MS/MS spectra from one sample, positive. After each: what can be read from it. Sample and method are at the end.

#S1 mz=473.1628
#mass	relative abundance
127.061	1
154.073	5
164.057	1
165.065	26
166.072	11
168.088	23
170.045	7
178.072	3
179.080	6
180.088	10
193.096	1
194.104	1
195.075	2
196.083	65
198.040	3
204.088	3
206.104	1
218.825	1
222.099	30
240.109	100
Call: By mass alone: 168.088 C6H10N5O+, 166.072 C6H8N5O+. Ranked ion formulas (unconfirmed): C17H25N6O10+ (score 0.28, explains 95%). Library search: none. Retention time: 69 s.

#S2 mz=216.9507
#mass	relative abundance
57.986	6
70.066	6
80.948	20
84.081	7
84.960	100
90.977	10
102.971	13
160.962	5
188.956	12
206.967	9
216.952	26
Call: Reads as inorganic or metal-containing ion. Retention time: 50 s.

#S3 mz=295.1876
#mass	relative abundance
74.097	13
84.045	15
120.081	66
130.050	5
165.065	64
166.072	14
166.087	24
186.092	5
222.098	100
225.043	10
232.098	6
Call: By mass alone: 166.072 C6H8N5O+, 120.081 C8H10N+, 84.045 C4H6NO+, 74.097 C4H12N+. Formula: undetermined. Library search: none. Retention time: 197 s.

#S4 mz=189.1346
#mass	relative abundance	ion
60.056	18
60.081	13	C3H10N+
61.011	12
70.066	100	C4H8N+
72.081	8	C4H10N+
73.064	4
84.081	78	C5H10N+
86.072	5	C3H8N3+
87.080	24
88.076	6	C4H10NO+
101.095	6
112.087	8	C5H10N3+
114.103	5	C5H12N3+
126.092	21
129.103	6	C6H13N2O+
130.087	47	C6H12NO2+
130.098	10	C5H12N3O+
144.113	20	C6H14N3O+
168.056	5
172.108	18	C7H14N3O2+
176.970	5
189.135	68	C7H17N4O2+ precursor
Call: Best ion formula, uncertain: C7H17N4O2+. The call may need more than this one scan. Retention time: 59 s.

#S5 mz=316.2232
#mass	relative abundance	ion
58.066	5	C3H8N+
60.081	13	C3H10N+
65.939	5
84.081	8	C5H10N+
89.872	4
98.097	24	C6H12N+
123.937	4
133.000	4
138.091	8	C8H12NO+
158.900	5
215.139	13	C10H19N2O3+
224.272	6
227.824	4
270.220	7
312.224	5
316.223	100	C15H30N3O4+ precursor
Call: Best ion formula, uncertain: C15H30N3O4+. Retention time: 81 s.

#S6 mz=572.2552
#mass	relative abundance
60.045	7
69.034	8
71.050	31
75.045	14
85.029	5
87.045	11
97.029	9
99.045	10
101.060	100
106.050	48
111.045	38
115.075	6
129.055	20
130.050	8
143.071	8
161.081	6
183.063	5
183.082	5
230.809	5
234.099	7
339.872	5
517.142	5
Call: Ranked ion formulas (unconfirmed): C23H42NO15+ (score 0.89, explains 72%). Under C23H42NO15+: main product ions: 234.099 C9H16NO6+, 183.082 C13H11O+, 161.081 C7H13O4+, 143.071 C7H11O3+, 129.055 C6H9O3+, 115.075 C6H11O2+, 111.045 C6H7O2+, 101.060 C5H9O2+, 99.045 C5H7O2+, 97.029 C5H5O2+, 87.045 C4H7O2+, 85.029 C4H5O2+, 75.045 C3H7O2+, 71.050 C4H7O+, 69.034 C4H5O+. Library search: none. Retention time: 71 s.

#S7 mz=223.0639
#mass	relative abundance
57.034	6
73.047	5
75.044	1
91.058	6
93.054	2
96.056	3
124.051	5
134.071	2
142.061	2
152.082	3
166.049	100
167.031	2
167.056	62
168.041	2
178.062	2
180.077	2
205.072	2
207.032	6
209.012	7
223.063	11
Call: By mass alone: 57.034 C3H5O+. Formula: undetermined. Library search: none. Retention time: 179 s.

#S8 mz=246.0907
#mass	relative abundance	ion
56.020	3
58.066	3
60.081	44	C3H10N+
67.042	26
72.081	5	C4H10N+
81.054	3
98.007	4	C4H4NS+
99.944	3
100.077	3
112.112	4	C7H14N+
118.087	7	C5H12NO2+
125.017	58	C5H5N2S+
139.878	3
143.027	100	C5H7N2OS+
184.090	6	C8H14N3S+
186.906	3
187.018	4
202.101	58	C8H16N3OS+
229.154	8
246.091	12	C9H16N3O3S+ precursor
Call: [M]+ of C9H16N3O3S; a weak lead is C[N+](C)(C)C(Cc1cnc(SO)[nH]1)C(=O)O or something close to it. Likely class: Carboxylic acids and derivatives. Retention time: 64 s.
Structure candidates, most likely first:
- C[N+](C)(C)C(C(=O)[O-])C(O)c1c[nH]c(=S)[nH]1 as [M+H]+ (0.27)
- C[N+](C)(C)C(Cc1cnc(SO)[nH]1)C(=O)O as [M]+ (0.21)
- something else (0.52)

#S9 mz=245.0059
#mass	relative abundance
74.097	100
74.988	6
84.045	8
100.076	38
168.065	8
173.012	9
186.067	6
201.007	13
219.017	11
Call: Formula: undetermined. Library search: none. Retention time: 74 s.

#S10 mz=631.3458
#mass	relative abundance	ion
72.081	25	C4H10N+
84.045	7	C4H6NO+
84.081	10	C5H10N+
102.092	25	C5H12NO+
107.050	40	C7H7O+
138.091	4	C8H12NO+
144.113	23	C6H14N3O+
147.045	6	C9H7O2+
147.080	4
161.139	7	C6H17N4O+
173.060	4	C11H9O2+
190.086	84	C11H12NO2+
208.097	67	C11H14NO3+
226.155	3	C11H20N3O2+
244.133	8	C15H18NO2+
319.171	4
354.134	8	C20H20NO5+
371.164	3
425.208	15	C24H29N2O5+
455.451	3
596.307	8
631.346	100	C31H47N6O8+ precursor
Call: Best ion formula, uncertain: C31H47N6O8+. The call may need more than this one scan. Retention time: 244 s.

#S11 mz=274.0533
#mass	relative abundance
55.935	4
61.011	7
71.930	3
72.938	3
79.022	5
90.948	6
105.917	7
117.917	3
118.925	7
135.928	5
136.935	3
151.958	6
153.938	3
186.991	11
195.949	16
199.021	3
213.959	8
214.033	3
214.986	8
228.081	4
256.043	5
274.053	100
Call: Precursor loses H2O to 256.043, C2H4O2 to 214.033, C2H5NO2 to 199.021. Formula: undetermined. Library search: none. Retention time: 57 s.

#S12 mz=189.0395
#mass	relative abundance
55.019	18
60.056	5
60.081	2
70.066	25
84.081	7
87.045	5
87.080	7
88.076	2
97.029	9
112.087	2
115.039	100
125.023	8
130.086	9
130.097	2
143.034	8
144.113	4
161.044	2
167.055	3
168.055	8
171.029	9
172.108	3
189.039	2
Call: Precursor loses C2H2O3 to 115.039. By mass alone: 143.034 C6H7O4+, 125.023 C6H5O3+, 115.039 C5H7O3+, 97.029 C5H5O2+. Formula: undetermined. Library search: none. Retention time: 72 s.

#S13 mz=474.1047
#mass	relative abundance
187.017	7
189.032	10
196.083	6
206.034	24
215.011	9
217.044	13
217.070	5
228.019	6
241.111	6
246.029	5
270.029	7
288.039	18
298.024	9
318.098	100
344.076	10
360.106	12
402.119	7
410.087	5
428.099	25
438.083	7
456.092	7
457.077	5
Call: Reads as metal adduct ion. Retention time: 75 s.

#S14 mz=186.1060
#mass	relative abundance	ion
60.081	30	C3H10N+
80.946	8
100.022	3
116.966	10
126.054	3
127.033	100	C5H7N2S+
130.123	5
130.981	3
132.006	3
138.055	3
144.998	6
148.948	5
160.165	3
162.964	69
181.029	3
186.106	97	C8H16N3S+ precursor
Call: Best ion formula, uncertain: C8H16N3S+. Possibly formed in the source. Retention time: 63 s.

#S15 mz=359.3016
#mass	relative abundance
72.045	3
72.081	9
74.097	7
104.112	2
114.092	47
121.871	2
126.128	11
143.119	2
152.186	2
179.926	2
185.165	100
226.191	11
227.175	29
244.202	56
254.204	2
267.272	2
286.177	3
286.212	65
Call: Ranked ion formulas (unconfirmed): C18H39N4O3+ (score 0.55, explains 63%). If right, neutral C18H38N4O3, [M+H]+. Under C18H39N4O3+: fragment formulas: 286.212 C14H28N3O3+, 244.202 C12H26N3O2+, 227.175 C12H23N2O2+, 185.165 C10H21N2O+, 126.128 C8H16N+, 114.092 C6H12NO+, 74.097 C4H12N+, 72.081 C4H10N+. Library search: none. Retention time: 202 s.

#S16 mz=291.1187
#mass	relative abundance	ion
72.045	2
74.061	8	C3H8NO+
84.045	6	C4H6NO+
100.076	100	C5H10NO+
116.071	3
117.102	14	C5H13N2O+
144.066	3
148.061	6	C5H10NO4+
168.065	12
176.115	2
178.050	6	C9H8NO3+
195.077	8	C9H11N2O3+
214.070	11
219.018	3
227.102	21	C10H15N2O4+
231.098	7	C9H15N2O5+
232.081	4	C9H14NO6+
237.087	22	C11H13N2O4+
245.113	3
263.006	2
273.107	3
285.777	3
Call: C11H19N2O7+; most likely C11H18N2O7 as [M+H]+. No structure assigned. Likely class: Carboxylic acids and derivatives. Retention time: 73 s.
Structure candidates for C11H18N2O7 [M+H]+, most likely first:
- CC(=O)NCCCNC(=O)CC(O)(CC(=O)O)C(=O)O (in silico) (0.13)
- something else (0.87)

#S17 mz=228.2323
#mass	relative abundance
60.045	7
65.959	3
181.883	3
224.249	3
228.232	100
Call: C14H30NO+; most likely C14H29NO as [M+H]+. No structure assigned. Retention time: 228 s.

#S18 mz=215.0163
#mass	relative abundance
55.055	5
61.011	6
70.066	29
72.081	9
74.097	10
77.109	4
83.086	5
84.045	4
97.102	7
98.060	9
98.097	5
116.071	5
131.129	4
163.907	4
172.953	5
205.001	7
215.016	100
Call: Reads as inorganic or metal-containing ion. This scan alone may not settle the call. Retention time: 70 s.

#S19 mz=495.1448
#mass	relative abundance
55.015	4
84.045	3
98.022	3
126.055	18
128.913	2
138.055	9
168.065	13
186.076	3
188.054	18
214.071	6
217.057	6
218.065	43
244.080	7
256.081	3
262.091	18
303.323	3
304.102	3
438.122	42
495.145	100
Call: By mass alone: 138.055 C7H8NO2+, 84.045 C4H6NO+. Formula: undetermined. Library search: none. Retention time: 70 s.

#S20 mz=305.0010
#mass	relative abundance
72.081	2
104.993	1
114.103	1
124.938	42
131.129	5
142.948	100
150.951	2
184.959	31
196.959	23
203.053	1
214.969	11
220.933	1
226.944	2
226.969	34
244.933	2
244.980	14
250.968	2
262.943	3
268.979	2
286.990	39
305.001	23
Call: Reads as inorganic or metal-containing ion. Retention time: 62 s.

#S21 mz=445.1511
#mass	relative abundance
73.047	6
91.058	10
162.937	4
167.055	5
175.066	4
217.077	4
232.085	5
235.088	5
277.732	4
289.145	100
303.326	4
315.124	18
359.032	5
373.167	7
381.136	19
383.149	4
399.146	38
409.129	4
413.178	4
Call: Precursor loses CH2O2 to 399.146, CH2O2 + H2O to 381.136. Ranked ion formulas (unconfirmed): C24H21N4O5+ (score 0.47, explains 65%). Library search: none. Retention time: 70 s.

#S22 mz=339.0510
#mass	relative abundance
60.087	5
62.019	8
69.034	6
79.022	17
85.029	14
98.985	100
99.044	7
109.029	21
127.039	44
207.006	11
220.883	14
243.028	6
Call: By mass alone: 127.039 C6H7O3+, 109.029 C6H5O2+, 99.044 C5H7O2+, 85.029 C4H5O2+, 69.034 C4H5O+. Ranked ion formulas (unconfirmed): C13H16NaO7S+ (score 0.34, explains 83%). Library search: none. Retention time: 62 s.

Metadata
Organism: Nodularia sphaerocarpa PCC 7804
Mass spectrometer: Q Exactive HF
Material: cell pellet
Method: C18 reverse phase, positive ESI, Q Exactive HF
Extract: methanol-water (4:1)
Project: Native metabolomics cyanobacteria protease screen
